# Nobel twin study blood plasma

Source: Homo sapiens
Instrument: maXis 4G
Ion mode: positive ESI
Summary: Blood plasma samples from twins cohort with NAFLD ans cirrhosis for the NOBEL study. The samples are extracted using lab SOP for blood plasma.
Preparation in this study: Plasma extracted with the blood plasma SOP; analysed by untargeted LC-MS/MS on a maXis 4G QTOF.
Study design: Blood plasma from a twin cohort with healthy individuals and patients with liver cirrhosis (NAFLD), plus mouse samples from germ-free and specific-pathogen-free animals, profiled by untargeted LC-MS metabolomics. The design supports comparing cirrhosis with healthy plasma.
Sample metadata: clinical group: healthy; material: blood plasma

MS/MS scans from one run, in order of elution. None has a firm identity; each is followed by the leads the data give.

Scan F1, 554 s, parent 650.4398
86.097   2.83
125.001   6.55 (C2H6O4P+)
184.074   100.00 (C5H15NO4P+)
185.077   6.52
650.440   55.13 (precursor)
-> A weak lead: PC 25:1;O, C33H64NO9P, [M+H]+.

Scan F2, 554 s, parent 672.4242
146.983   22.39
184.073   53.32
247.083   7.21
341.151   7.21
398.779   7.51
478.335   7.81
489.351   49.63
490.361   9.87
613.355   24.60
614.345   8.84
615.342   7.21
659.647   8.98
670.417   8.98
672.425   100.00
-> Tentative composition C33H64NNaO9P+.

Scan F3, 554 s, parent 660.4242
104.107   4.93 (C5H14NO+)
124.997   5.23
184.074   100.00 (C5H15NO4P+)
252.245   5.08
273.027   5.83
326.125   4.93
377.838   4.93
444.769   5.83
515.287   5.68
536.860   5.68
578.431   6.58
650.447   13.16
656.666   5.53
658.412   5.08
-> Tentative composition C34H63NO9P+. Class: Glycerophospholipids.

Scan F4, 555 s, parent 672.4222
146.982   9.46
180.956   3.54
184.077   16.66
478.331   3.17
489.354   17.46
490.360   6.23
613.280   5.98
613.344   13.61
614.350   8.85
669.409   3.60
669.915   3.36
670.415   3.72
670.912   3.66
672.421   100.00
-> Tentative composition C33H64NNaO9P+.

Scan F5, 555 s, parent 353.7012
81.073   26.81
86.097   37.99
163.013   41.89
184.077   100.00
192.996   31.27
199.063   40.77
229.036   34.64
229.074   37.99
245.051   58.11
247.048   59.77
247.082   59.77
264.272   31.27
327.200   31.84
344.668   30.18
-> Low-mass fragments fit 86.097 C5H12N+. Often a marker: 86.097 (leucine or isoleucine immonium); isomers are possible. No confident formula. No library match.

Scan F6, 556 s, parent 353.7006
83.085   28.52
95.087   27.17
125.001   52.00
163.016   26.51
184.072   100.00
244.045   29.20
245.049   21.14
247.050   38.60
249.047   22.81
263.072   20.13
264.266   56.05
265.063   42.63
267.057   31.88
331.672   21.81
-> No confident formula. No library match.

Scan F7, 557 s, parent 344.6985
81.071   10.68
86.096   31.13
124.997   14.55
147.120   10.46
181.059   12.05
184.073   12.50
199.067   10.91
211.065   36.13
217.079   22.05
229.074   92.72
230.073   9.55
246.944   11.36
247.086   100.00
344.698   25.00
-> Low-mass fragments fit 86.096 C5H12N+. No confident formula. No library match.

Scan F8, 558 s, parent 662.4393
124.999   8.43
184.074   100.00 (C5H15NO4P+)
185.074   6.05
474.802   2.02
512.764   2.38
523.396   2.18
662.441   27.88 (precursor)
-> Likely the lipid PS O-28:2 (C34H64NO9P, [M+H]+).

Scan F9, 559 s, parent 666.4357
86.097   2.22
125.000   5.85 (C2H6O4P+)
184.074   100.00 (C5H15NO4P+)
185.078   10.25
663.458   7.37
664.440   5.89
666.437   30.76 (precursor)
-> Likely the lipid PC 25:1;O2 (C33H64NO10P, [M+H]+).

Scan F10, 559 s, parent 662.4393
125.000   9.70 (C2H6O4P+)
184.074   100.00 (C5H15NO4P+)
185.077   7.84
224.985   2.14
407.168   2.34
605.960   3.05
662.441   11.88 (precursor)
-> A weak lead: PS 28:0, C34H66NO10P, [M+H-H2O]+. A better scan would help confirm this.

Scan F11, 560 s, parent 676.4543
86.097   6.41 (C5H12N+)
98.981   2.05
124.999   12.02
184.074   100.00 (C5H15NO4P+)
186.077   2.10
223.186   2.40
254.972   2.35
615.286   2.26
624.081   2.15
674.455   2.15
676.454   30.57 (precursor)
-> Likely formula C35H66NO9P ([M+H]+, ion C35H67NO9P+). Class: Glycerophospholipids. A better scan would help confirm this.

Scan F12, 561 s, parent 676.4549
125.000   4.68 (C2H6O4P+)
184.073   100.00 (C5H15NO4P+)
673.409   2.20
674.428   5.04
674.485   2.56
676.458   32.62 (precursor)
-> Likely formula C35H66NO9P ([M+H]+, ion C35H67NO9P+). Class: Glycerophospholipids. A better scan would help confirm this.

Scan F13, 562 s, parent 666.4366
86.098   7.34
104.111   6.27
125.000   8.41 (C2H6O4P+)
174.877   6.12
184.074   100.00 (C5H15NO4P+)
185.074   26.44
277.140   6.12
430.673   6.57
439.366   7.95
485.685   7.03
663.453   21.41
664.363   7.50
664.467   11.47
666.430   24.77 (precursor)
-> Likely formula C33H64NO10P ([M+H]+, ion C33H65NO10P+). Class: Glycerophospholipids.

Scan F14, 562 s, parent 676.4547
124.999   6.21
184.074   100.00 (C5H15NO4P+)
185.076   7.55
674.451   6.82
676.452   15.20 (precursor)
-> Tentative composition C35H67NO9P+.

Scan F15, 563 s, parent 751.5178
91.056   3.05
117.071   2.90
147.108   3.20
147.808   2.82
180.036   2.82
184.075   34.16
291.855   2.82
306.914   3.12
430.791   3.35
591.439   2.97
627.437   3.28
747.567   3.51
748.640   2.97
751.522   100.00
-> No confident formula. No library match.

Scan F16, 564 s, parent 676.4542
86.099   3.03
125.000   10.13 (C2H6O4P+)
184.073   100.00 (C5H15NO4P+)
185.075   9.23
674.440   11.66
676.454   29.42 (precursor)
-> Likely formula C35H66NO9P ([M+H]+, ion C35H67NO9P+). Class: Glycerophospholipids. A better scan would help confirm this.

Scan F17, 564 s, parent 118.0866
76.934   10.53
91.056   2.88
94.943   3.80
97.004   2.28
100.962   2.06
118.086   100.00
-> Ion formula C5H12NO2+; adduct and structure open.

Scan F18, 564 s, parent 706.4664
86.097   3.11
125.000   3.84
184.073   100.00 (C5H15NO4P+)
185.077   7.97
703.467   2.24
703.575   9.96
704.581   5.32
706.467   26.49 (precursor)
-> Ion formula C36H69NO10P+; adduct and structure open. Class: Glycerophospholipids.

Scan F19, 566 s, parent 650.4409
86.094   7.75
109.096   6.82
123.964   5.74
171.108   5.89
184.075   100.00 (C5H15NO4P+)
185.075   17.05
385.679   5.58
417.277   6.51 (C22H42O5P+)
419.296   6.67 (C22H44O5P+)
501.220   12.71
611.113   5.58
648.359   5.89
648.424   14.26
650.438   51.17 (precursor)
-> Likely the lipid PC 25:1;O (C33H64NO9P, [M+H]+).

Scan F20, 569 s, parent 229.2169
83.086   12.48 (C6H11+)
85.102   33.37 (C6H13+)
89.061   16.99
95.086   6.57 (C7H11+)
97.101   5.76 (C7H13+)
103.076   35.74 (C5H11O2+)
109.101   5.17 (C8H13+)
111.120   4.73
117.090   10.93
131.108   5.47 (C7H15O2+ loss of C7H14)
132.110   6.94
145.121   4.65
149.137   5.39
229.218   100.00 (precursor)
-> Likely formula C14H28O2 ([M+H]+, ion C14H29O2+). Class: Fatty Acyls. A better scan would help confirm this.
Possible structures for C14H28O2 [M+H]+ (probability): Ethyl dodecanoate, CCCCCCCCCCCC(=O)OCC, p=7%; Myristic acid, CCCCCCCCCCCCCC(=O)O, p=7%; other, p=86%

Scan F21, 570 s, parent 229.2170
75.046   2.73
81.070   3.91 (C6H9+)
83.085   5.29 (C6H11+)
85.101   7.96 (C6H13+)
89.060   14.15
97.063   4.19
101.056   3.01
103.076   8.41 (C5H11O2+)
117.091   6.74 (C6H13O2+)
121.087   3.01
145.122   5.02
159.141   2.80
191.176   2.87
229.218   100.00 (precursor)
-> Likely formula C14H28O2 ([M+H]+, ion C14H29O2+). Class: Fatty Acyls. A better scan would help confirm this.
Possible structures for C14H28O2 [M+H]+ (probability): Ethyl dodecanoate, CCCCCCCCCCCC(=O)OCC, p=7%; Myristic acid, CCCCCCCCCCCCCC(=O)O, p=7%; other, p=86%

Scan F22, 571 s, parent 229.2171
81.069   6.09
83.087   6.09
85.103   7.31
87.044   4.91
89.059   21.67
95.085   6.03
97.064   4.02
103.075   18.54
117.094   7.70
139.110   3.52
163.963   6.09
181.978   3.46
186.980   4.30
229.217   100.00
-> Ion formula C14H29O2+; adduct and structure open.

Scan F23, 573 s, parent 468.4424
135.085   5.21
175.037   5.51
277.236   5.72
291.237   5.51
311.294   50.05 (C20H39O2+)
312.297   10.83
324.169   5.31
368.355   25.95 (C23H46NO2+)
369.352   6.84 (C27H45+ loss of C2H13NO3)
403.360   5.41
407.652   5.00
415.351   8.58
420.231   5.62
468.443   100.00 (precursor)
-> Tentative composition C29H58NO3+.

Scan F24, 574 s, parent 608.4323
95.052   9.70
184.074   100.00 (C5H15NO4P+)
185.077   19.90
193.010   7.19
206.828   7.36
269.106   6.85
271.116   6.35
297.285   7.03
316.911   6.52
383.244   6.19
444.202   6.35
505.835   6.85
521.301   7.19
608.426   19.73 (precursor)
-> A weak lead: PC 23:0, C31H62NO8P, [M+H]+. A better scan would help confirm this.

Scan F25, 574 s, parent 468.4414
162.136   4.21
197.884   4.40
201.083   4.21
247.086   4.89
311.296   21.23 (C20H39O2+)
343.208   5.09
368.354   44.14 (C23H46NO2+)
383.164   4.50
403.363   5.09
414.385   5.18 (C29H50O+•)
415.354   6.36
433.370   4.60
465.328   4.01
468.442   100.00 (precursor)
-> Tentative composition C29H58NO3+.
Possible structures (probability): CCCCCCCCCCCCCCCCCC(=O)OCCN1C(C)(C)CC(O)CC1(C)C as [M+H]+, p=13%; CC(C)CCCC(C)C1CCC2C1CCC(C1(C)CCC(OC(C)(C)C)CC1O)C2CO as [M+NH4]+, p=4%; other, p=83%

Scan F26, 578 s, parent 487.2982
165.068   4.64 (C6H14O3P+)
183.080   2.98
263.048   66.06 (C13H12O4P+)
264.050   4.34
319.110   53.03 (C17H20O4P+)
320.115   5.47
321.118   2.82
375.173   100.00 (C21H28O4P+)
376.178   19.54
431.236   89.94 (C25H36O4P+ loss of C4H8)
432.236   21.74
433.247   4.18
485.115   9.32
487.298   62.16 (precursor)
-> [M+H]+ of C29H43O4P; best candidate, uncertain: CC(C)(C)c1cc2c(c(C(C)(C)C)c1)OP(=O)(O)Oc1c(cc(C(C)(C)C)cc1C(C)(C)C)C2. Class: Organic phosphoric acids and derivatives.
Possible structures for C29H43O4P [M+H]+ (probability): CC(C)(C)c1cc2c(c(C(C)(C)C)c1)OP(=O)(O)Oc1c(cc(C(C)(C)C)cc1C(C)(C)C)C2, p=56%; COP1(=O)Oc2c(cc(C(C)(C)C)cc2C(C)(C)C)-c2cc(C(C)(C)C)cc(C(C)(C)C)c2O1, p=3%; CC(C)(C)c1cc(C(C)(C)C)c2cc1Cc1cc(c(C(C)(C)C)cc1C(C)(C)C)OP(=O)(O)O2, p=3%; other, p=38%

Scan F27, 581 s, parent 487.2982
183.082   4.08 (C13H11O+)
263.047   60.30 (C13H12O4P+)
264.050   10.70
319.110   47.66 (C17H20O4P+)
320.112   13.92
375.172   100.00 (C21H28O4P+)
376.177   22.55
377.180   3.79
393.180   3.16
431.235   94.92 (C25H36O4P+ loss of C4H8)
432.241   28.69
433.245   3.85
485.116   5.70
487.297   59.18 (precursor)
-> [M+H]+ of C29H43O4P; best candidate, uncertain: CC(C)(C)c1cc2c(c(C(C)(C)C)c1)OP(=O)(O)Oc1c(cc(C(C)(C)C)cc1C(C)(C)C)C2. Class: Organic phosphoric acids and derivatives.
Possible structures for C29H43O4P [M+H]+ (probability): CC(C)(C)c1cc2c(c(C(C)(C)C)c1)OP(=O)(O)Oc1c(cc(C(C)(C)C)cc1C(C)(C)C)C2, p=56%; COP1(=O)Oc2c(cc(C(C)(C)C)cc2C(C)(C)C)-c2cc(C(C)(C)C)cc(C(C)(C)C)c2O1, p=3%; CC(C)(C)c1cc(C(C)(C)C)c2cc1Cc1cc(c(C(C)(C)C)cc1C(C)(C)C)OP(=O)(O)O2, p=3%; other, p=38%

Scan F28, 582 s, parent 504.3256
263.048   26.78 (C13H12O4P+)
264.052   9.03
319.110   37.92 (C17H20O4P+)
320.111   8.03
375.174   52.88 (C21H28O4P+)
376.176   24.07
431.238   34.91 (C25H36O4P+ loss of C4H11N)
432.242   10.43
465.183   5.22
487.297   100.00 (C29H44O4P+ loss of NH3)
487.699   6.82
488.302   31.59
489.310   5.01
504.318   10.23
-> Tentative composition C29H47NO4P+. This ion alone may not settle the call.

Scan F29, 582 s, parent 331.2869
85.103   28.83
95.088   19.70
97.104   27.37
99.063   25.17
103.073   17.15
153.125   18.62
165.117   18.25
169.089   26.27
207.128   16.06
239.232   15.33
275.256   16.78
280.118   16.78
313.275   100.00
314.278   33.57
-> Tentative composition C19H39O4+. A better scan would help confirm this. Some main peaks are unassigned, so the spectrum may be mixed.
